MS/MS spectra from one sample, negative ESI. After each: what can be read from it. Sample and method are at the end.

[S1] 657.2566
355.130|55 C19H19N2O5-
302.123|73
301.120|999 C16H17N2O4-
258.133|49
257.130|845 C15H17N2O2-
242.106|172 C14H14N2O2-•
241.098|66 C14H13N2O2-
229.098|46 C13H13N2O2-
214.124|113 C14H16NO-
211.134|48 C12H19O3-
169.014|48 C7H5O5-
136.077|104 C8H10NO-
136.053|63
122.061|68 C7H8NO-
119.050|54 C8H7O-
59.014|40 C2H3O2-
ID: Tentative composition C35H37N4O9-. (p = 0.63). Energy setting: 27.5.

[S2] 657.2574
495.328|41
355.130|56 C19H19N2O5-
302.123|64
301.120|999 C16H17N2O4-
258.133|54
257.130|827 C15H17N2O2-
242.106|162 C14H14N2O2-•
241.099|78 C14H13N2O2-
230.119|45 C14H16NO2-
229.099|45 C13H13N2O2-
214.124|111 C14H16NO-
136.077|110 C8H10NO-
136.053|53
122.061|66 C7H8NO-
119.050|46 C8H7O-
ID: Tentative composition C35H37N4O9-. (p = 0.63). Energy setting: 27.5.

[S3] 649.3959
649.396|56 C36H57O10- precursor
488.346|123
487.343|999 C30H47O5-
341.103|40 C19H17O6-
307.083|60 C15H15O7-
145.030|61 C9H5O2-
ID: [M-H]- of C36H58O10; probably Arjunglucoside II, CC1(C)CCC2(C(=O)OC3OC(CO)C(O)C(O)C3O)CCC3(C)C(=CCC4C5(C)CC(O)C(O)C(C)(CO)C5CCC43C)C2C1 or a near isomer. (p = 0.86). Energy setting: 27.5.
Candidates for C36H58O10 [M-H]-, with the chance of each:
Pedunculoside, CC1CCC2(C(=O)OC3OC(CO)C(O)C(O)C3O)CCC3(C)C(=CCC4C5(C)CCC(O)C(C)(CO)C5CCC43C)C2C1(C)O 30%
Arjunglucoside II, CC1(C)CCC2(C(=O)OC3OC(CO)C(O)C(O)C3O)CCC3(C)C(=CCC4C5(C)CC(O)C(O)C(C)(CO)C5CCC43C)C2C1 9%
Rosamultin, CC1CCC2(C(=O)OC3OC(CO)C(O)C(O)C3O)CCC3(C)C(=CCC4C5(C)CC(O)C(O)C(C)(C)C5CCC43C)C2C1(C)O 5%
not listed 56%

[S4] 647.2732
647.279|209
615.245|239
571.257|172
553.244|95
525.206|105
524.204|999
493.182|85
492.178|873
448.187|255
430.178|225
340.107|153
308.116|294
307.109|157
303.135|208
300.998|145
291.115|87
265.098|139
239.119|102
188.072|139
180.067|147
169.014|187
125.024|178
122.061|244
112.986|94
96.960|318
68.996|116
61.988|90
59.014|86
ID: Fragments with one fitting formula: 125.024 C6H5O3-, 122.061 C7H8NO-, 59.014 C2H3O2-. Energy setting: 27.5.

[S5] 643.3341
488.183|49
285.041|58 C15H9O6-
253.093|114 C9H17O8-
227.129|153 C12H19O4-
210.122|44
209.118|999 C12H17O3-
198.122|45
197.118|994 C11H17O3-
169.124|64 C10H17O2-
163.113|42 C11H15O-
83.050|46 C5H7O-
61.988|59
59.014|47 C2H3O2-
ID: Ion C32H51O13-, likely [M-H]- of C32H52O13; structure open. (p = 0.71). Energy setting: 27.5.

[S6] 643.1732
643.173|429 C24H35O20- precursor
625.163|137 C24H33O19-
539.126|187 C20H27O17-
479.105|119 C18H23O15-
321.083|109 C12H17O10-
303.072|294 C12H15O9-
217.036|233 C8H9O7-
175.025|773 C6H7O6-
157.015|118 C6H5O5-
115.004|121 C4H3O4-
113.025|438 C5H5O3-
103.040|115 C4H7O3-
97.030|303 C5H5O2-
95.014|85 C5H3O2-
87.009|999 C3H3O3-
85.030|582 C4H5O2-
73.030|178 C3H5O2-
71.014|165 C3H3O2-
69.035|61 C4H5O-
59.014|92 C2H3O2-
57.035|63 C3H5O-
ID: Tentatively CC1OC(O)C(OC2OC(C(=O)O)C(OC3OC(C)C(O)C(O)C3OC3OC(C(=O)O)=CC(O)C3O)C(O)C2O)C(O)C1O or a related isomer (C24H36O20, [M-H]-). Class: Organooxygen compounds. (p = 0.52). Energy setting: 27.5.
Candidates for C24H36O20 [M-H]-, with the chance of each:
CC1OC(O)C(OC2OC(C(=O)O)C(OC3OC(C)C(O)C(O)C3OC3OC(C(=O)O)=CC(O)C3O)C(O)C2O)C(O)C1O 34%
not listed 66%

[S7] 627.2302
405.155|69 C21H25O8-
300.999|42
209.082|454 C11H13O4-
195.066|999 C10H11O4-
194.058|117 C10H10O4-•
179.035|102 C9H7O4-
165.056|762 C9H9O3-
161.024|65 C9H5O3-
150.032|537 C8H6O3-•
149.025|90 C8H5O3-
122.038|67
96.960|42
59.014|384 C2H3O2-
ID: Tentatively Citrusin B, COc1cc(C(O)C(CO)Oc2c(OC)cc(C=CCO)cc2OC)ccc1OC1OC(CO)C(O)C(O)C1O or a related isomer (C27H36O13, [M+CH3COO]-). Class: Lignan glycosides. (p = 0.52). Energy setting: 27.5.
Candidates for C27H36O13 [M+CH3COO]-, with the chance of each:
Citrusin B, COc1cc(C(O)C(CO)Oc2c(OC)cc(C=CCO)cc2OC)ccc1OC1OC(CO)C(O)C(O)C1O 38%
not listed 62%

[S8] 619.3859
472.352|78
471.348|999 C30H47O4-
ID: Ion C35H55O9-, likely [M-H]- of C35H56O9; structure open. (p = 0.82). Energy setting: 27.5.
Candidates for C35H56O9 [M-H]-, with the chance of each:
CC1CCC2(C(=O)OC3OC(O)C(O)C(O)C3O)CCC3(C)C(=CCC4C5(C)CCC(O)C(C)(C)C5CCC43C)C2C1(C)O 13%
not listed 87%

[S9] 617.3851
617.385|999 C39H53O6- precursor
145.030|713 C9H5O2-
119.050|54 C8H7O-
117.035|224 C8H5O-
ID: Tentatively 3-O-E-p-coumaroyl alphitolic acid, C=C(C)C1CCC2(C(=O)O)CCC3(C)C(CCC4C5(C)CC(O)C(OC(=O)C=Cc6ccc(O)cc6)C(C)(C)C5CCC43C)C12 or a related isomer (C39H54O6, [M-H]-). Class: Prenol lipids. (p = 0.66). Energy setting: 27.5.
Candidates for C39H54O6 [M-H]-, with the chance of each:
3-O-cis-Coumaroylmaslinic acid, CC1(C)CCC2(C(=O)O)CCC3(C)C(=CCC4C5(C)CC(O)C(OC(=O)C=Cc6ccc(O)cc6)C(C)(C)C5CCC43C)C2C1 10%
CC1CCC2(C(=O)O)CCC3(C)C(=CCC4C5(C)CC(O)C(OC(=O)C=Cc6ccc(O)cc6)C(C)(C)C5CCC43C)C2C1C 5%
3-O-E-p-coumaroyl alphitolic acid, C=C(C)C1CCC2(C(=O)O)CCC3(C)C(CCC4C5(C)CC(O)C(OC(=O)C=Cc6ccc(O)cc6)C(C)(C)C5CCC43C)C12 5%
CC1CC(C(=O)O)C2CCC3(C)C(=CCC4C5(C)CC(O)C(OC(=O)C=Cc6ccc(O)cc6)C(C)(C)C5CCC43C)C2C1C 4%
not listed 76%

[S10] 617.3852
617.385|999 C39H53O6- precursor
145.030|928 C9H5O2-
119.050|71 C8H7O-
117.035|266 C8H5O-
ID: Tentatively 3-O-E-p-coumaroyl alphitolic acid, C=C(C)C1CCC2(C(=O)O)CCC3(C)C(CCC4C5(C)CC(O)C(OC(=O)C=Cc6ccc(O)cc6)C(C)(C)C5CCC43C)C12 or a related isomer (C39H54O6, [M-H]-). Class: Prenol lipids. (p = 0.66). Energy setting: 27.5.
Candidates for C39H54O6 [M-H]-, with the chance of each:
3-O-cis-Coumaroylmaslinic acid, CC1(C)CCC2(C(=O)O)CCC3(C)C(=CCC4C5(C)CC(O)C(OC(=O)C=Cc6ccc(O)cc6)C(C)(C)C5CCC43C)C2C1 10%
CC1CCC2(C(=O)O)CCC3(C)C(=CCC4C5(C)CC(O)C(OC(=O)C=Cc6ccc(O)cc6)C(C)(C)C5CCC43C)C2C1C 5%
3-O-E-p-coumaroyl alphitolic acid, C=C(C)C1CCC2(C(=O)O)CCC3(C)C(CCC4C5(C)CC(O)C(OC(=O)C=Cc6ccc(O)cc6)C(C)(C)C5CCC43C)C12 5%
CC1CC(C(=O)O)C2CCC3(C)C(=CCC4C5(C)CC(O)C(OC(=O)C=Cc6ccc(O)cc6)C(C)(C)C5CCC43C)C2C1C 4%
not listed 76%

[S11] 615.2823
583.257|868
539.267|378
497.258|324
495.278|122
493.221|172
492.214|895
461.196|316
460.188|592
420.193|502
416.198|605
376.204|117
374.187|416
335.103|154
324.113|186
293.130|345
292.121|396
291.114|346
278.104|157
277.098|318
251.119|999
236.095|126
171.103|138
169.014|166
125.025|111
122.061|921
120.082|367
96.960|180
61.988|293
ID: Neutral losses: CH4O to 583.257. Fragments with one fitting formula: 171.103 C9H15O3-, 125.025 C6H5O3-, 122.061 C7H8NO-, 120.082 C8H10N-. Tentative formulas, best first: C34H39N4O7- (score 0.13, explains 94%). Energy setting: 27.5.

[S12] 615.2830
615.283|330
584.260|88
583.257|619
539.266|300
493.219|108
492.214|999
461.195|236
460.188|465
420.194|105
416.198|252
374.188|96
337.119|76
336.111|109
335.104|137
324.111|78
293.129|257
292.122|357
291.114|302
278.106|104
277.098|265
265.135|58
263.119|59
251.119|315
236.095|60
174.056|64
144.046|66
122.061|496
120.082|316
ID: Neutral losses: CH4O to 583.257. Fragments with one fitting formula: 122.061 C7H8NO-, 120.082 C8H10N-. Tentative formulas, best first: C34H39N4O7- (score 0.17, explains 88%). Energy setting: 27.5.

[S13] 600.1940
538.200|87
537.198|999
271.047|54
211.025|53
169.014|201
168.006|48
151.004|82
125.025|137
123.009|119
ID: Tentative composition C26H34NO15-. Energy setting: 27.5.

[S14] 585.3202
487.344|261 C30H47O5-
115.921|75
96.970|999 H2O4P-
78.959|674 O3P-
ID: Tentative composition C30H50O9P-. (p = 0.78). Energy setting: 27.5.

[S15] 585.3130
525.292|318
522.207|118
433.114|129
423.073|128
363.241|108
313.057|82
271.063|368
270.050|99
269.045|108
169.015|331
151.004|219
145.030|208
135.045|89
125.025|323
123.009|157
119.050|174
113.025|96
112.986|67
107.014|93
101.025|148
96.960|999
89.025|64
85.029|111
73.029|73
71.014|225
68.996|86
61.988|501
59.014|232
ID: Neutral losses: C2H4O2 to 525.292. Fragments with one fitting formula: 125.025 C6H5O3-, 113.025 C5H5O3-, 101.025 C4H5O3-, 89.025 C3H5O3-, 85.029 C4H5O2-, 73.029 C3H5O2-, 71.014 C3H3O2-, 59.014 C2H3O2-. Energy setting: 27.5.

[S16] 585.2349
537.213|567 C30H33O9-
507.203|104 C29H31O8-
371.150|175 C21H23O6-
359.150|230 C20H23O6-
344.127|77
341.103|75 C19H17O6-
329.103|61
328.132|77
327.124|45 C19H19O5-
195.066|709 C10H11O4-
180.043|72
169.014|51 C7H5O5-
165.056|999 C9H9O3-
164.048|65
150.032|972 C8H6O3-•
149.025|372 C8H5O3-
125.025|43 C6H5O3-
122.037|157 C7H6O2-•
121.030|59 C7H5O2-
93.035|45 C6H5O-
61.988|49
ID: Tentatively COc1cc(C(O)C(CO)Oc2c(OC)cc(C3Oc4c(OC)cc(CCCO)cc4C3CO)cc2OC)ccc1O or a related isomer (C31H38O11, [M-H]-). (p = 0.51). Energy setting: 27.5.
Candidates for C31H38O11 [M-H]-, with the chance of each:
COc1cc(C(O)C(CO)Oc2c(OC)cc(C3Oc4c(OC)cc(CCCO)cc4C3CO)cc2OC)ccc1O 28%
not listed 72%

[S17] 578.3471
504.310|272 C25H47NO7P-
280.237|50
279.233|999 C18H31O2-
80.965|61
78.959|52 O3P-
59.014|143 C2H3O2-
ID: Tentatively the lipid LPC 18:2 (C26H50NO7P, [M+CH3COO]-). (p = 0.50). Energy setting: 27.5.

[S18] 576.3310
502.294|328 C25H45NO7P-
278.221|43
277.217|999 C18H29O2-
78.959|67 O3P-
59.014|191 C2H3O2-
ID: Ion C28H51NO9P-, likely [M+CH3COO]- of C26H48NO7P; structure open. (p = 0.85). Energy setting: 27.5.

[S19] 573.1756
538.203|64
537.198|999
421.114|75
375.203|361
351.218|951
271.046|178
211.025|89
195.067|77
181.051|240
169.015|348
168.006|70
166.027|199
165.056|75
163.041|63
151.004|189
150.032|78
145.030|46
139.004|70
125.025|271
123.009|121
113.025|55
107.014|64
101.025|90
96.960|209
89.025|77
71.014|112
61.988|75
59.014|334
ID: Fragments with one fitting formula: 125.025 C6H5O3-, 113.025 C5H5O3-, 101.025 C4H5O3-, 89.025 C3H5O3-, 71.014 C3H3O2-, 59.014 C2H3O2-. Energy setting: 27.5.

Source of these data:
Source given for the study: Punica granatum
MS platform: Q Exactive
Title: Reference metabolome of Punica granatum, several tissues, redundant spectra removed
